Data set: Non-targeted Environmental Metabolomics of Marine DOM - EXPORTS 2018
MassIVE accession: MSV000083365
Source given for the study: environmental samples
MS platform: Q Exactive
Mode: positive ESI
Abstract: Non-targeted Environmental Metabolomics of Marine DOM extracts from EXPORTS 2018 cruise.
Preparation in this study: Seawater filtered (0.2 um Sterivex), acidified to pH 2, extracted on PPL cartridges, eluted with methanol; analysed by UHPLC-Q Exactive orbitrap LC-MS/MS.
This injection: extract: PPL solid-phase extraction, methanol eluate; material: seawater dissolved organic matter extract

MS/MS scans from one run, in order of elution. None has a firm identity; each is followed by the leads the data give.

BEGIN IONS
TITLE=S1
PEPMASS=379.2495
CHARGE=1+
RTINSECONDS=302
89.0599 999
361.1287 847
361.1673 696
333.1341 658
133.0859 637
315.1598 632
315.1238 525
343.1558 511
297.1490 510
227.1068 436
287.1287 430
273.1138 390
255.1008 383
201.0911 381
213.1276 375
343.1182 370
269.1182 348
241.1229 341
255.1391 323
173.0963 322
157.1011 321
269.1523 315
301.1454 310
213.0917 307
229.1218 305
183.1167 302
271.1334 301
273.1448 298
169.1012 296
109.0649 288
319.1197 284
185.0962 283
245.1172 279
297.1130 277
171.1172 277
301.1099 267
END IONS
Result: Best ion formula, uncertain: C22H35O5+. This scan alone may not settle the call.

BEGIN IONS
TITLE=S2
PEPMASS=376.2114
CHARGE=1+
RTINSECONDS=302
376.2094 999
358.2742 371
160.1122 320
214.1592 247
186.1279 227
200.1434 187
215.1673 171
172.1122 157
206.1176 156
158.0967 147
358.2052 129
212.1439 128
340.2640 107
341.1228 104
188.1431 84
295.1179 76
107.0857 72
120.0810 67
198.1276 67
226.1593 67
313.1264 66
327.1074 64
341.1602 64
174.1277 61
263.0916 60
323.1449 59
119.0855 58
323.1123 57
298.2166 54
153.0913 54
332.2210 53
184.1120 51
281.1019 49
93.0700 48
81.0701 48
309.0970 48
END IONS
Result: Best ion formula, uncertain: C21H30NO5+.

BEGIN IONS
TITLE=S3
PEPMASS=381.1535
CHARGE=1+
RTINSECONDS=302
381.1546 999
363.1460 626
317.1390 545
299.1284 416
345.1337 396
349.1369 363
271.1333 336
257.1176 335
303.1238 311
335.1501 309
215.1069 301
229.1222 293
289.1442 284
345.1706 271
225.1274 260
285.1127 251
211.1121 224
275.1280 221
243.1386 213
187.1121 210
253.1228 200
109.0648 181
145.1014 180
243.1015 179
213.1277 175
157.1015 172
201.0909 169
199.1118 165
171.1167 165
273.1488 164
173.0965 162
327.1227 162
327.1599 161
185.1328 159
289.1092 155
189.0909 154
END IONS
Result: Ion C19H25O8+, likely [M+H]+ of C19H24O8; structure open.

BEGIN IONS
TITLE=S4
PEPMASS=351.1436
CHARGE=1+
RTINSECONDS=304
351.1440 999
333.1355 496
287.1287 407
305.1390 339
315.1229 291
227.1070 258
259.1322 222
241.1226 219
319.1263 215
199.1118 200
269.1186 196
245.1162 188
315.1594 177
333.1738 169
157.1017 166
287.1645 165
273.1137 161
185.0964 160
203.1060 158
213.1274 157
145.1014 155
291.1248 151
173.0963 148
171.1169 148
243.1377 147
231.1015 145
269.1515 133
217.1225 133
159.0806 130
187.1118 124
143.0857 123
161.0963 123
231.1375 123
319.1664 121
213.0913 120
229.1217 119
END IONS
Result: Ion C18H23O7+, likely [M+H]+ of C18H22O7; structure open.

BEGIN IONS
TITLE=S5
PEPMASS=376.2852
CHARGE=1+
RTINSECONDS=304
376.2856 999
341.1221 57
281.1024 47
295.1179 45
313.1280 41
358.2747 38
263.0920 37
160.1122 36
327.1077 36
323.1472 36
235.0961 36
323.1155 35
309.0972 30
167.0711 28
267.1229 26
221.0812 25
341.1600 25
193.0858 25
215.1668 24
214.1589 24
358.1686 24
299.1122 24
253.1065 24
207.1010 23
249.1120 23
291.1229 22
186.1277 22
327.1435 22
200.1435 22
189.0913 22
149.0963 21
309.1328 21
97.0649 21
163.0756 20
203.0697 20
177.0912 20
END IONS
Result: The ion is C23H38NO3+. This scan alone may not settle the call.

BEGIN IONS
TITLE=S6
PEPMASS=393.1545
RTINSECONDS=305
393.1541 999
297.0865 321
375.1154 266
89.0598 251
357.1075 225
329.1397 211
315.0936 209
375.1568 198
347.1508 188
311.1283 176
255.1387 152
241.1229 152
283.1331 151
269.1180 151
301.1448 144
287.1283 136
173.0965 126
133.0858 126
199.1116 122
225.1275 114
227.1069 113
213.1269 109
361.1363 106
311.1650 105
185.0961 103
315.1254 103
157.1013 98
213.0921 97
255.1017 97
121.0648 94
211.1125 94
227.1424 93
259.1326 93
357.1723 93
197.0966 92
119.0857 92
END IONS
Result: Ion C20H25O8+, likely [M+H]+ of C20H24O8; structure open.

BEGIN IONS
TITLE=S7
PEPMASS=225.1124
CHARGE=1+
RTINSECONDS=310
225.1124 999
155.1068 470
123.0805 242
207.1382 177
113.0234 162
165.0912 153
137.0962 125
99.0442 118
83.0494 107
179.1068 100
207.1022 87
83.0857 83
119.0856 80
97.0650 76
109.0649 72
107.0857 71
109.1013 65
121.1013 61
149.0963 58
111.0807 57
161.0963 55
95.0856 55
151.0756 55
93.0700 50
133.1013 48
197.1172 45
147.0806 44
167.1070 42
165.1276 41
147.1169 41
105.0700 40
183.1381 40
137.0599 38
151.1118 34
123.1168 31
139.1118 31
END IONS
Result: Ion C12H17O4+, likely [M+H]+ of C12H16O4; structure open.

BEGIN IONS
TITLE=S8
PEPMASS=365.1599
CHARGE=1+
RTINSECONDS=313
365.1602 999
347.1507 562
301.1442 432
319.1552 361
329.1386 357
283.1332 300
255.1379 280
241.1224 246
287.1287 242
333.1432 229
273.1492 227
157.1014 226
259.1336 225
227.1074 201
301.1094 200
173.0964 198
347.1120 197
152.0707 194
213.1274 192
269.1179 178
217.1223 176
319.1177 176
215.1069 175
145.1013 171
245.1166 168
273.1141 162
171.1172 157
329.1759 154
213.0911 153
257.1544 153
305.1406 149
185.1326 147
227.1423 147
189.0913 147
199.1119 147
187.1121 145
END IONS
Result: Ion C19H25O7+, likely [M+H]+ of C19H24O7; structure open.

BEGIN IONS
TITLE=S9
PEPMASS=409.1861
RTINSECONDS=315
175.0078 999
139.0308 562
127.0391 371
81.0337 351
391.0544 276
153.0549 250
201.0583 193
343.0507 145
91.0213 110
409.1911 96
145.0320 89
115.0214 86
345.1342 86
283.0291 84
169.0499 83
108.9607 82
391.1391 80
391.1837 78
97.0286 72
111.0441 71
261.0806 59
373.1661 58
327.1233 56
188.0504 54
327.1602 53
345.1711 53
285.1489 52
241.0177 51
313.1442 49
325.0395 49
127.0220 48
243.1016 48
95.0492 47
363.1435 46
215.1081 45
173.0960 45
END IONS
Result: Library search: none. Formula: undetermined. Small ions: 153.0549 C8H9O3+, 127.0391 C6H7O3+, 81.0337 C5H5O+.

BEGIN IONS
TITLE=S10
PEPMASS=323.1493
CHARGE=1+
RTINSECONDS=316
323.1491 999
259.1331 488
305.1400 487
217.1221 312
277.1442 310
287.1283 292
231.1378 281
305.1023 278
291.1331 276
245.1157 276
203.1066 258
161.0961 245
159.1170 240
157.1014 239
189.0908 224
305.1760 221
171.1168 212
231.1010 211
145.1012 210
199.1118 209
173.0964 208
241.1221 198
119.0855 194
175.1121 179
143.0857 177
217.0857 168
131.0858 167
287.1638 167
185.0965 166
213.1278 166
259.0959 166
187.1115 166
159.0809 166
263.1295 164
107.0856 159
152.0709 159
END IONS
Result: Ion C17H23O6+, likely [M+H]+ of C17H22O6; structure open.

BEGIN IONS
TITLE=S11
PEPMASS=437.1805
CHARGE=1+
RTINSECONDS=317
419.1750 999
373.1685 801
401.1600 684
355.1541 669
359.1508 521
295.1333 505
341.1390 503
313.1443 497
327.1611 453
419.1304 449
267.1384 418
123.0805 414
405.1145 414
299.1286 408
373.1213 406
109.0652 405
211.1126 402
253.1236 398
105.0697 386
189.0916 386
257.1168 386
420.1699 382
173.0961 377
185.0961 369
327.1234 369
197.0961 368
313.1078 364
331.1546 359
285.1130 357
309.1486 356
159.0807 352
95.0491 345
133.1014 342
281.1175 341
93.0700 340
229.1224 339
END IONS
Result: Ion C22H29O9+, likely [M+H]+ of C22H28O9; structure open.

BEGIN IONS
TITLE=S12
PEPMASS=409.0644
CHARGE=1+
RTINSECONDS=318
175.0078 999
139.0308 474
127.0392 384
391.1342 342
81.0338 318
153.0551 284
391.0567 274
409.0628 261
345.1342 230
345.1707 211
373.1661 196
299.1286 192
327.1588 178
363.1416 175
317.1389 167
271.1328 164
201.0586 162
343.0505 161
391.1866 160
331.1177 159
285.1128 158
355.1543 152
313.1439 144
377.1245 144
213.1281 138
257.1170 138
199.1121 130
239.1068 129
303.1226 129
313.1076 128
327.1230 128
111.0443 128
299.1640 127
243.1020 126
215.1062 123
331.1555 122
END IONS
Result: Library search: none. Formula: undetermined. Small ions: 153.0551 C8H9O3+, 127.0392 C6H7O3+, 81.0338 C5H5O+.

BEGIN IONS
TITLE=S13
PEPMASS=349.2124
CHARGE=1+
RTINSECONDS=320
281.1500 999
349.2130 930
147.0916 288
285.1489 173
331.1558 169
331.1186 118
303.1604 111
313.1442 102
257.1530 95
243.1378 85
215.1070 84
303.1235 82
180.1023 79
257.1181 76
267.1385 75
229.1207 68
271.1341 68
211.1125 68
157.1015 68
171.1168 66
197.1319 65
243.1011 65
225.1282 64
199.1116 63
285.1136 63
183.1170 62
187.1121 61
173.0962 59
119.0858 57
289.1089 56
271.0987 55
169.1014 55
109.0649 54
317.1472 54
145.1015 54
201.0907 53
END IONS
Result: Best ion formula, uncertain: C19H29N2O4+.

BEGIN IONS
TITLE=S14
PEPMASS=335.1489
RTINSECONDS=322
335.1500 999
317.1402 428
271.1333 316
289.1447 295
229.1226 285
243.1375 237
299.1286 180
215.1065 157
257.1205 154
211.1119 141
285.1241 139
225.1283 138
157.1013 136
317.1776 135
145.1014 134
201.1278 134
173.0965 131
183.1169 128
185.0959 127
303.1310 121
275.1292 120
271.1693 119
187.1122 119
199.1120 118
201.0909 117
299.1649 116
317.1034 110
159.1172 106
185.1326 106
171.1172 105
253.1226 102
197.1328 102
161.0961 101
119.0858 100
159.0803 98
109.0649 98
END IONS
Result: Ion C18H23O6+, likely [M+H]+ of C18H22O6; structure open.

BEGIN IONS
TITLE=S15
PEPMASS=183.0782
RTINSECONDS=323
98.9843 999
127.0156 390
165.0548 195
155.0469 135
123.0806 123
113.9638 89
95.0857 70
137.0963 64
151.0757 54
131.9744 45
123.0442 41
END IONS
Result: [M+H]+ of C6H15O4P; a weak lead is Triethyl phosphate, CCOP(=O)(OCC)OCC or something close to it. This scan alone may not settle the call.
Chance of each structure for C6H15O4P [M+H]+: Triethyl phosphate, CCOP(=O)(OCC)OCC: 0.45; not listed: 0.55

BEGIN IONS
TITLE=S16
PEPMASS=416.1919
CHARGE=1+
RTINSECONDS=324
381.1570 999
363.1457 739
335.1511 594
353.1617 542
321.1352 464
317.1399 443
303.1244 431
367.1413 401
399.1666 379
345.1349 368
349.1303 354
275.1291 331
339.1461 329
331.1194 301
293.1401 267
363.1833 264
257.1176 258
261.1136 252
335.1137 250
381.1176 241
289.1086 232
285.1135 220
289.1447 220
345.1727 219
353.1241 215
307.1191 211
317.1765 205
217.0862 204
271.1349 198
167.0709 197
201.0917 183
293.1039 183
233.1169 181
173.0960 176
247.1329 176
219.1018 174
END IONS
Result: The ion is C19H30NO9+. Another ion of the same compound would help confirm this.
